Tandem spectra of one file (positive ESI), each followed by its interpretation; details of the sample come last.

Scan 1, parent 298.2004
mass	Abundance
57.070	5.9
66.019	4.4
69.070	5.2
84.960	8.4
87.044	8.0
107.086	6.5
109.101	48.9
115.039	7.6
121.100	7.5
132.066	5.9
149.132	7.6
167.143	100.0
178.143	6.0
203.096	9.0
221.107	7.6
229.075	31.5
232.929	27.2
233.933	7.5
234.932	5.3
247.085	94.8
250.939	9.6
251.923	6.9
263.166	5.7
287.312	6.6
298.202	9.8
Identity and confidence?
Ion formula probably C16H28NO4+. Much of the strong signal is not assigned to this ion. RT 239 s.

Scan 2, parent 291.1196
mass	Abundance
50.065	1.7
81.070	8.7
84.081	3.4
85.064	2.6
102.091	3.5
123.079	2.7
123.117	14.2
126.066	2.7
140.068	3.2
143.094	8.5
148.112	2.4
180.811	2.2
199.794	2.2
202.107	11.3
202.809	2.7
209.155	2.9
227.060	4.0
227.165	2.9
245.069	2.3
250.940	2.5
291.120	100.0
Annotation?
Fragments with one fitting formula: 126.066 C5H8N3O+, 123.117 C9H15+, 84.081 C5H10N+, 81.070 C6H9+. RT 179 s.

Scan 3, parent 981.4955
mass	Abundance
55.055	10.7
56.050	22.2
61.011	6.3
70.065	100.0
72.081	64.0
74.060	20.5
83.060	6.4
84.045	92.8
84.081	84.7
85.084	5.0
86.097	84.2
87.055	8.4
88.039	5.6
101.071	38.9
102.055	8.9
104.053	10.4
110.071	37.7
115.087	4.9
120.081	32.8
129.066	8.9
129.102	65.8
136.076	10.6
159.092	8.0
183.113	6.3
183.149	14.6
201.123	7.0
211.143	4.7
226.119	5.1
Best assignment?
Fragments with one fitting formula: 159.092 C10H11N2+, 136.076 C8H10NO+, 129.102 C6H13N2O+, 129.066 C5H9N2O2+, 120.081 C8H10N+, 110.071 C5H8N3+, 102.055 C4H8NO2+, 101.071 C4H9N2O+, 88.039 C3H6NO2+, 87.055 C3H7N2O+, 86.097 C5H12N+, 84.081 C5H10N+, 84.045 C4H6NO+, 83.060 C4H7N2+, 74.060 C3H8NO+, 72.081 C4H10N+, 70.065 C4H8N+, 56.050 C3H6N+, 55.055 C4H7+. RT 316 s.

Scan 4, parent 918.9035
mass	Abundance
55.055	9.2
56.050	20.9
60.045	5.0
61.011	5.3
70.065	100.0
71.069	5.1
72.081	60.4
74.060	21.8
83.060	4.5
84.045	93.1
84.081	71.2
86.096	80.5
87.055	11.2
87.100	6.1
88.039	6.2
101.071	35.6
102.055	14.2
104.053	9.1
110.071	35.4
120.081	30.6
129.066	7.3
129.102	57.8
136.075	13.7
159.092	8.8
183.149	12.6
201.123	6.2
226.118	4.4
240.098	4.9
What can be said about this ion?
Fragments with one fitting formula: 159.092 C10H11N2+, 129.102 C6H13N2O+, 129.066 C5H9N2O2+, 120.081 C8H10N+, 110.071 C5H8N3+, 102.055 C4H8NO2+, 101.071 C4H9N2O+, 88.039 C3H6NO2+, 87.055 C3H7N2O+, 86.096 C5H12N+, 84.081 C5H10N+, 84.045 C4H6NO+, 74.060 C3H8NO+, 72.081 C4H10N+, 70.065 C4H8N+, 56.050 C3H6N+, 55.055 C4H7+. RT 329 s.

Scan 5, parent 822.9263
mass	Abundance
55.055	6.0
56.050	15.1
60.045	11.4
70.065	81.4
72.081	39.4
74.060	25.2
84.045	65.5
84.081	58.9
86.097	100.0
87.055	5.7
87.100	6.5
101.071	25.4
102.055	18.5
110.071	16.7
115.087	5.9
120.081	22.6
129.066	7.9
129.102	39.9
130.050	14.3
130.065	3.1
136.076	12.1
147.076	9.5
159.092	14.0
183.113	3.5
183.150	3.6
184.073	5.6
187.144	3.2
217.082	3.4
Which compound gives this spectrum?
Fragments with one fitting formula: 159.092 C10H11N2+, 147.076 C5H11N2O3+, 136.076 C8H10NO+, 130.050 C5H8NO3+, 129.102 C6H13N2O+, 129.066 C5H9N2O2+, 120.081 C8H10N+, 115.087 C5H11N2O+, 110.071 C5H8N3+, 102.055 C4H8NO2+, 101.071 C4H9N2O+, 87.055 C3H7N2O+, 86.097 C5H12N+, 84.081 C5H10N+, 84.045 C4H6NO+, 74.060 C3H8NO+, 72.081 C4H10N+, 70.065 C4H8N+, 60.045 C2H6NO+, 56.050 C3H6N+, 55.055 C4H7+. RT 321 s.

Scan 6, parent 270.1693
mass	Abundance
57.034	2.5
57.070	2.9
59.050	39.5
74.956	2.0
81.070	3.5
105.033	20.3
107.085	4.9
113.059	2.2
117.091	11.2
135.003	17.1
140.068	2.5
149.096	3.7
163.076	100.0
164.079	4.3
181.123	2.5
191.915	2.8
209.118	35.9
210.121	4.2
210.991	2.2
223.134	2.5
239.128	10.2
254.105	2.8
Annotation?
Candidate ion formulas, none certain: C14H24NO4+ 0.27. Fragments with one fitting formula: 117.091 C6H13O2+, 59.050 C3H7O+. RT 261 s.

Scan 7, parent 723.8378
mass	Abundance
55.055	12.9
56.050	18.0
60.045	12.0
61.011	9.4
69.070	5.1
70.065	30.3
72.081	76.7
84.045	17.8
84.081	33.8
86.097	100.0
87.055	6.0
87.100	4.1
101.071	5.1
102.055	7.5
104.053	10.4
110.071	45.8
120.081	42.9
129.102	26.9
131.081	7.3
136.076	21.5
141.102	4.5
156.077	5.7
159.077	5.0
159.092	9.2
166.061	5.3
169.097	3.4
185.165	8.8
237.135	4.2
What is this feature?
Fragments with one fitting formula: 159.092 C10H11N2+, 156.077 C6H10N3O2+, 136.076 C8H10NO+, 131.081 C5H11N2O2+, 129.102 C6H13N2O+, 120.081 C8H10N+, 110.071 C5H8N3+, 102.055 C4H8NO2+, 101.071 C4H9N2O+, 87.055 C3H7N2O+, 86.097 C5H12N+, 84.081 C5H10N+, 84.045 C4H6NO+, 72.081 C4H10N+, 70.065 C4H8N+, 69.070 C5H9+, 60.045 C2H6NO+, 56.050 C3H6N+, 55.055 C4H7+. RT 276 s.

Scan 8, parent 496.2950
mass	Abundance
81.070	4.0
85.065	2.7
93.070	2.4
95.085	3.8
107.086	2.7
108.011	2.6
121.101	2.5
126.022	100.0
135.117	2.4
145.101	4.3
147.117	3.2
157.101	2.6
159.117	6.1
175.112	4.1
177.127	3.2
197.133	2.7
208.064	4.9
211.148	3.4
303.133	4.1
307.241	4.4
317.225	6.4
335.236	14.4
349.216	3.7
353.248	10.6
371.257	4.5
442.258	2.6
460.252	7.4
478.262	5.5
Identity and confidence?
Fragments with one fitting formula: 159.117 C12H15+. RT 234 s.

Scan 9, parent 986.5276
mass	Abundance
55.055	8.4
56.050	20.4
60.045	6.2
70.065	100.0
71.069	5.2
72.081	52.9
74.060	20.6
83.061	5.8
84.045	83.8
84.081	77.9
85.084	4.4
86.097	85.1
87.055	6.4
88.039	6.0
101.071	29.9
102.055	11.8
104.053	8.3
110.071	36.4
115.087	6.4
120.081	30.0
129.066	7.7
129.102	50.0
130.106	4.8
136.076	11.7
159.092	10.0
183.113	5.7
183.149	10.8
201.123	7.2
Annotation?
Fragments with one fitting formula: 159.092 C10H11N2+, 136.076 C8H10NO+, 129.102 C6H13N2O+, 129.066 C5H9N2O2+, 120.081 C8H10N+, 115.087 C5H11N2O+, 110.071 C5H8N3+, 102.055 C4H8NO2+, 101.071 C4H9N2O+, 88.039 C3H6NO2+, 87.055 C3H7N2O+, 86.097 C5H12N+, 84.081 C5H10N+, 84.045 C4H6NO+, 83.061 C4H7N2+, 74.060 C3H8NO+, 72.081 C4H10N+, 70.065 C4H8N+, 60.045 C2H6NO+, 56.050 C3H6N+, 55.055 C4H7+. RT 312 s.

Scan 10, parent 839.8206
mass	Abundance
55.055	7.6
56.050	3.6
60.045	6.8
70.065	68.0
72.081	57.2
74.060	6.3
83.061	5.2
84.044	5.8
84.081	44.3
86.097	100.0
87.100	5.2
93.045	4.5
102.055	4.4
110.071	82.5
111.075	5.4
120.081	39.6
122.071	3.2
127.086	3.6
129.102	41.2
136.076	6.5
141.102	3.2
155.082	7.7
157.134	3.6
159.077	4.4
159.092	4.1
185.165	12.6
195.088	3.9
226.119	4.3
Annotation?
Fragments with one fitting formula: 155.082 C7H11N2O2+, 136.076 C8H10NO+, 129.102 C6H13N2O+, 120.081 C8H10N+, 110.071 C5H8N3+, 86.097 C5H12N+, 84.081 C5H10N+, 84.044 C4H6NO+, 83.061 C4H7N2+, 74.060 C3H8NO+, 72.081 C4H10N+, 70.065 C4H8N+, 60.045 C2H6NO+, 55.055 C4H7+. RT 262 s.

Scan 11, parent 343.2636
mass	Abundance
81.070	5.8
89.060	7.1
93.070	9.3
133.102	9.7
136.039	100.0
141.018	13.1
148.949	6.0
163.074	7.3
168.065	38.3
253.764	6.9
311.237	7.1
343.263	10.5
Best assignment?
Fragments with one fitting formula: 133.102 C10H13+, 93.070 C7H9+, 89.060 C4H9O2+, 81.070 C6H9+. RT 42 s.

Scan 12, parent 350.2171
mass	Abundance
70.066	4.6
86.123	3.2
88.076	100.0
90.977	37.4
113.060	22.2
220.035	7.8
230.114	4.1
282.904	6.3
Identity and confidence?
Fragments with one fitting formula: 113.060 C6H9O2+, 88.076 C4H10NO+. RT 189 s.

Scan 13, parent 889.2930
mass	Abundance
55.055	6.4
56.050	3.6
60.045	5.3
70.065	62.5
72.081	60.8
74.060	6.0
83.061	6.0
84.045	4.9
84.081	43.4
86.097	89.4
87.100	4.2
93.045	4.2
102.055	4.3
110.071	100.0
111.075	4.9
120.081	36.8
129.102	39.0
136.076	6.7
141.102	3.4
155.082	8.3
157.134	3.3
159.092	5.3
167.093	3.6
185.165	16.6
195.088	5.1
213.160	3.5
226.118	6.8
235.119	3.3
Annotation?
Fragments with one fitting formula: 159.092 C10H11N2+, 155.082 C7H11N2O2+, 136.076 C8H10NO+, 129.102 C6H13N2O+, 120.081 C8H10N+, 110.071 C5H8N3+, 86.097 C5H12N+, 84.081 C5H10N+, 83.061 C4H7N2+, 74.060 C3H8NO+, 72.081 C4H10N+, 70.065 C4H8N+, 60.045 C2H6NO+, 55.055 C4H7+. RT 261 s.

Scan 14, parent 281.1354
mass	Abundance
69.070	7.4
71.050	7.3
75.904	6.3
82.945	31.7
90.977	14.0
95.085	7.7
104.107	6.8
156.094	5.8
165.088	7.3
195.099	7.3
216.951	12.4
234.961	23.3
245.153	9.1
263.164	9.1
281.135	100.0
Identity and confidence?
Ion formula probably C13H22NaO5+. Another ion of the same compound would help confirm this. RT 283 s.

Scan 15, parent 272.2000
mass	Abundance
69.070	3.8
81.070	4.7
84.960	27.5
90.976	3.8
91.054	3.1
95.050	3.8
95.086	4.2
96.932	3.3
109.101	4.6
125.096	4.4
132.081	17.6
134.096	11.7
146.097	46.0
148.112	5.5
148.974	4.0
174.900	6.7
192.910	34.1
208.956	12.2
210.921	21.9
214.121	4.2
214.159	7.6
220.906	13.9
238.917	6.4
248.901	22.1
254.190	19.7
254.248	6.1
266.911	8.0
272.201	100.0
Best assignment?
Ion formula probably C18H26NO+. RT 235 s.
